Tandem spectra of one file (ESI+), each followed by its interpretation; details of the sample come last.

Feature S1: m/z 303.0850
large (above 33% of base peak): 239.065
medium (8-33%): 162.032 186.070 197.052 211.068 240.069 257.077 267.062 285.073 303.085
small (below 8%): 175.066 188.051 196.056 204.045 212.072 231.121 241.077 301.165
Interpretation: Mass differences fit H2O to 285.073, 2 H2O to 267.062. Retention 0.8 min.

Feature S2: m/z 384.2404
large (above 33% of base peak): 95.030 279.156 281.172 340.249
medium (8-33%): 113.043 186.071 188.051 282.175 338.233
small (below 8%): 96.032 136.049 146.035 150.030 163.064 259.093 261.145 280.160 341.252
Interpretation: Mass differences fit CO2 to 340.249, CH2O2 to 338.233. Retention 1.0 min.

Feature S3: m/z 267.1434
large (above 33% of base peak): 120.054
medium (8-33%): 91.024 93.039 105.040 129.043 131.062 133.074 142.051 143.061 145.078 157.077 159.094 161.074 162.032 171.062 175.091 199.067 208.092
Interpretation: No confident match or formula. Retention 1.1 min.

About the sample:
Sample origin: Asterophora lycoperdoides
MS platform: impact HD
Extract: methanol
Material: mushroom fruiting body tissue
Setting: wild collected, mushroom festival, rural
Study: Mount Pisgah Mushrooms 2019 Samples
Keywords: Mushrooms, Mount Pisgah
